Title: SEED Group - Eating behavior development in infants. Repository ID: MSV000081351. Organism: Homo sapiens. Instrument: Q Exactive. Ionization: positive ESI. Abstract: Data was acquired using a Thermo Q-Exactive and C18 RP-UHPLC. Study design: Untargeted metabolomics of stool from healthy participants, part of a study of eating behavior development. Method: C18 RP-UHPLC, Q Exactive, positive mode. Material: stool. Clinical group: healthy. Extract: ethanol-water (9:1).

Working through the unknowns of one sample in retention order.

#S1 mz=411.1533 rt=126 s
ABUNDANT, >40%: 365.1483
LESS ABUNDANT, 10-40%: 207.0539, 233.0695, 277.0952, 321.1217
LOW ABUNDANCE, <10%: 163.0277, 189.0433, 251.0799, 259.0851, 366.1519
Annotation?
Ranked ion formulas (unconfirmed): C14H27N4O8S+, score 0.25. Losses from the precursor: CH2O2 to 365.1483.

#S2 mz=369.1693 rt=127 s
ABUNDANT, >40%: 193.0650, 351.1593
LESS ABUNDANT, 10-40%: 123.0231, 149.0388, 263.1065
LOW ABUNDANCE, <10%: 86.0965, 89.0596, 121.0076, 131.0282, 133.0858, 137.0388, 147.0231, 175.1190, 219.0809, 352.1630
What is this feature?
Losses from the precursor: H2O to 351.1593. Low-mass fragments fit 89.0596 C4H9O2+.

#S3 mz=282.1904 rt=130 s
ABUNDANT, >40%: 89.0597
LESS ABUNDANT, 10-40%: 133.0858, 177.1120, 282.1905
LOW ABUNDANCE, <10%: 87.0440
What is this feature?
[M+NH4]+ of C12H24O6, probably 18-Crown-6, C1COCCOCCOCCOCCOCCO1. Class: Organooxygen compounds.
Chance of each structure for C12H24O6 [M+NH4]+: 18-Crown-6, C1COCCOCCOCCOCCOCCO1 79%; other 21%

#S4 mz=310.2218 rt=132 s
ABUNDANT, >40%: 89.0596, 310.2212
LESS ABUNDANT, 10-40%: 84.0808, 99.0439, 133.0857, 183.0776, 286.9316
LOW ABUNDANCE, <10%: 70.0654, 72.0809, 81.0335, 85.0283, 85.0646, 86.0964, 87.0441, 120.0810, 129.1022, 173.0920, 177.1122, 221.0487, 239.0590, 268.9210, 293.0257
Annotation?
Best ion formula, uncertain: C14H32NO6+. This scan alone may not settle the call.

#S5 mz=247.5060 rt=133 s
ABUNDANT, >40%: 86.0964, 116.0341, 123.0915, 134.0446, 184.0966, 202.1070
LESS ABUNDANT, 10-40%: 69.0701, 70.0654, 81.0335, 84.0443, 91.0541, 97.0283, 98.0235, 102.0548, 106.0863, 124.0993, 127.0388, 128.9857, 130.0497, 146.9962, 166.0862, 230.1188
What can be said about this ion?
Unassigned.

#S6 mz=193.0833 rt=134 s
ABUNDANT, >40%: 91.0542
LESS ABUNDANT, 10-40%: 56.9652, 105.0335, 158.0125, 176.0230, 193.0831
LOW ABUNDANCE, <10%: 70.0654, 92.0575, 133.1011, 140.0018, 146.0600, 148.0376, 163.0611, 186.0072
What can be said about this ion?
Likely formula C9H14O3 ([M+Na]+, ion C9H14NaO3+). Another ion of the same compound would help confirm this.

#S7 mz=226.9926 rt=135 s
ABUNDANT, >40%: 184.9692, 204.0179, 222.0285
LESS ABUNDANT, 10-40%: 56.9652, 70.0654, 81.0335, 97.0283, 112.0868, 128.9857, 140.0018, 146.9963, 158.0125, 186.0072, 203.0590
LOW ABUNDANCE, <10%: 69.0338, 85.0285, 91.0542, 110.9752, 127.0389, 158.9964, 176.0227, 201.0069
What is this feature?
Unassigned.

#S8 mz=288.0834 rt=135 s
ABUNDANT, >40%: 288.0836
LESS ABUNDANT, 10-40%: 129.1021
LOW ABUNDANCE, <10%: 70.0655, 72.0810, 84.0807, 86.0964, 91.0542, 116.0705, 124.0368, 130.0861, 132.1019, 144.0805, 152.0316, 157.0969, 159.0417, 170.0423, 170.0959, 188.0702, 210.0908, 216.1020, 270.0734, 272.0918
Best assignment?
Assigned ions: 170.0423 C5H9NNaO4+, 159.0417 C8H8NaO2+, 152.0316 C5H7NNaO3+, 124.0368 C4H7NNaO2+, 86.0964 C5H12N+, 72.0810 C4H10N+. The ion is C13H15NNaO5+. Class: Carboxylic acids and derivatives.

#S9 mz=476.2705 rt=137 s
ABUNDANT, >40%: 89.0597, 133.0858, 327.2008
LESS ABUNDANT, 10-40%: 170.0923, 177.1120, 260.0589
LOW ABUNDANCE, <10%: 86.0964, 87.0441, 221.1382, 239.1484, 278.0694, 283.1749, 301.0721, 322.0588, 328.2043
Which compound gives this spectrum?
Fragment formulas: 327.2008 C14H31O8+, 177.1120 C8H17O4+, 89.0597 C4H9O2+. Likely formula C19H38O12 ([M+NH4]+, ion C19H42NO12+).
Chance of each structure for C19H38O12 [M+NH4]+: OCCOCCOCCOCCOCCOCCOCCOC1OCC(O)C(O)C1O (in silico) 14%; OCCOCCOCCOCCOCCOCCOCCOC1OC(CO)C(O)C1O (in silico) 3%; other 83%

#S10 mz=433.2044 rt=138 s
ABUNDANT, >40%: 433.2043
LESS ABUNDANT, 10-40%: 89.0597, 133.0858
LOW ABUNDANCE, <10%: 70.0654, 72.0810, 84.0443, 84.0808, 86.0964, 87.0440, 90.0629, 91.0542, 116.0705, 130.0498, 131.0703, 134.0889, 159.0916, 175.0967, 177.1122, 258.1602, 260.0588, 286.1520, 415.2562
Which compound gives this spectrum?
Low-mass fragments fit 89.0597 C4H9O2+, 87.0440 C4H7O2+, 86.0964 C5H12N+, 72.0810 C4H10N+, 70.0654 C4H8N+. Possible markers: 89.0597 (polyethylene glycol unit), 86.0964 (leucine or isoleucine immonium).

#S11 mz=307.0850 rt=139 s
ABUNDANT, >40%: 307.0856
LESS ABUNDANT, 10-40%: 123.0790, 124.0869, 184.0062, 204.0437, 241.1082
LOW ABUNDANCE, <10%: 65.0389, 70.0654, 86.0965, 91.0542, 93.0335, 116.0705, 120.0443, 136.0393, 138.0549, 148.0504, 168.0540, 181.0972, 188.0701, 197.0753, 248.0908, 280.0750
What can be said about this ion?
Peaks explained: 204.0437 C6H10N3O3S+, 124.0869 C6H10N3+. Tentatively Cc1cc(C)nc(NS(=O)(=O)c2ccc(NC=O)cc2)n1 (C13H14N4O3S, [M+H]+). Class: Benzene and substituted derivatives.
Chance of each structure for C13H14N4O3S [M+H]+: Cc1cc(C)nc(NS(=O)(=O)c2ccc(NC=O)cc2)n1 70%; other 30%

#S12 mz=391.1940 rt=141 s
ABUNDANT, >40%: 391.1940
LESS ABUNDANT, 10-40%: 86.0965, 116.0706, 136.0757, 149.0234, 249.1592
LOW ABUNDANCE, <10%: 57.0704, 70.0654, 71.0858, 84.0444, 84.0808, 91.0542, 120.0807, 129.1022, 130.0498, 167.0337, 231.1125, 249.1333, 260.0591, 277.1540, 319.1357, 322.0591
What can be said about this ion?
Low-mass fragments fit 136.0757 C8H10NO+, 129.1022 C6H13N2O+, 116.0706 C5H10NO2+, 86.0965 C5H12N+, 70.0654 C4H8N+. Possible markers: 136.0757 (tyrosine immonium), 86.0965 (leucine or isoleucine immonium), 70.0654 (proline immonium).

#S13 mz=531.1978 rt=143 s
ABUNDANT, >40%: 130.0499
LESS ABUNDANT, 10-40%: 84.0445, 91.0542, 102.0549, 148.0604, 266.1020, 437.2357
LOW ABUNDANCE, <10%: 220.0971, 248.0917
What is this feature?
Best ion formula, uncertain: C26H31N2O10+. Another ion of the same compound would help confirm this.

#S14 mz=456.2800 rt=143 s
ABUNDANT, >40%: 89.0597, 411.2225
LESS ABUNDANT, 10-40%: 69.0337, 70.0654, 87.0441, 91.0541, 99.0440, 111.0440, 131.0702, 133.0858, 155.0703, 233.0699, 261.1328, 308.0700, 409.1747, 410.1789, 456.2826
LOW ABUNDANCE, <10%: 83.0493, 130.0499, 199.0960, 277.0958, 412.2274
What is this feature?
Best ion formula, uncertain: C20H42NO10+. Another ion of the same compound would help confirm this.

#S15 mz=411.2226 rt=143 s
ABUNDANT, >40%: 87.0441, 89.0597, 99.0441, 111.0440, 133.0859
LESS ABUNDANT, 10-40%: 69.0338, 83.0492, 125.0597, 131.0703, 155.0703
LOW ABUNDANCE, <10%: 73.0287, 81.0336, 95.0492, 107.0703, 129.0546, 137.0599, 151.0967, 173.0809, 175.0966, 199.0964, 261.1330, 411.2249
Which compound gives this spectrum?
Likely formula C18H34O10 ([M+H]+, ion C18H35O10+).
Chance of each structure for C18H34O10 [M+H]+: OCCOCCOCCOC1COC2C(OCCOCCOCCO)COC12 (in silico) 10%; other 90%

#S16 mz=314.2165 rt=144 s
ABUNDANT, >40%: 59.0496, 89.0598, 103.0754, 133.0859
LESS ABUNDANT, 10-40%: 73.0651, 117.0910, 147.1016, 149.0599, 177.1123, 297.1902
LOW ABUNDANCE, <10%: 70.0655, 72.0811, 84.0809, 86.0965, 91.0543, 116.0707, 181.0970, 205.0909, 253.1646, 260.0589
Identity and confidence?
[M+NH4]+ of C13H28O7, probably hexaethylene glycol monomethyl ether, COCCOCCOCCOCCOCCOCCO. Class: Organooxygen compounds.
Chance of each structure for C13H28O7 [M+NH4]+: hexaethylene glycol monomethyl ether, COCCOCCOCCOCCOCCOCCO 77%; other 23%

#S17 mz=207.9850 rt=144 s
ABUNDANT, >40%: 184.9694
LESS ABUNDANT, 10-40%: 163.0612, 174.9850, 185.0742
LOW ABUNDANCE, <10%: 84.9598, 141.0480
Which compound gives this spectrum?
Reads as inorganic or metal-containing ion.

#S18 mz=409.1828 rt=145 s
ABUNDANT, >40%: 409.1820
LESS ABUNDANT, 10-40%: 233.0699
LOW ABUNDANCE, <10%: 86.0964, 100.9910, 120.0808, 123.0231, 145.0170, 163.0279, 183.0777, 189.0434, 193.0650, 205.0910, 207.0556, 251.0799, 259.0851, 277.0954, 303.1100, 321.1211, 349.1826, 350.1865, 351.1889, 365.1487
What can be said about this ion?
Low-mass fragments fit 120.0808 C8H10N+, 86.0964 C5H12N+.

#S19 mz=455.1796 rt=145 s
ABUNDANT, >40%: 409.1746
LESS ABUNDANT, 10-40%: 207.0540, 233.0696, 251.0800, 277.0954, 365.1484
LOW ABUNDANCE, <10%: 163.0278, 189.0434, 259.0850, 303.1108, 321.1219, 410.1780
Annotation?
Reads as metal adduct ion.

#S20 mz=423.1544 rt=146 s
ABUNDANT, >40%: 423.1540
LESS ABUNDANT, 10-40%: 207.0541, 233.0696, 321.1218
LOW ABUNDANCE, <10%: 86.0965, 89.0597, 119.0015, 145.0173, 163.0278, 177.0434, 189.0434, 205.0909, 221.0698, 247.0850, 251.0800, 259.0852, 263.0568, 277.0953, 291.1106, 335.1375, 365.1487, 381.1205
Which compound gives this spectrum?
Reads as metal adduct ion.

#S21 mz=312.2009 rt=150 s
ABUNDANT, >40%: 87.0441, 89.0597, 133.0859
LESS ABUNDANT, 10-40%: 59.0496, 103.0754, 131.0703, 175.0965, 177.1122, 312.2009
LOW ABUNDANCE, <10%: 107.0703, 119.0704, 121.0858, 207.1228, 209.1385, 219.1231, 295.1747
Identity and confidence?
Likely formula C13H26O7 ([M+NH4]+, ion C13H30NO7+).
Chance of each structure for C13H26O7 [M+NH4]+: COCCOCCOCCOCCOCCC(=O)OC 29%; OCCOCCOCCOCCOCCOCC1CO1 4%; COCCOCCOCCOCCOCCOCC=O 4%; other 63%

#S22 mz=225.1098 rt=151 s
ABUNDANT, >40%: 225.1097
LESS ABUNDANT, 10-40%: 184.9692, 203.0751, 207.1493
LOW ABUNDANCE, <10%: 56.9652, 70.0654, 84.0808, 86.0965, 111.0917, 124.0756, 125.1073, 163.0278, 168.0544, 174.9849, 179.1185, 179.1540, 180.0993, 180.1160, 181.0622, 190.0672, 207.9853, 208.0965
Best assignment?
Low-mass fragments fit 86.0965 C5H12N+, 84.0808 C5H10N+, 70.0654 C4H8N+.
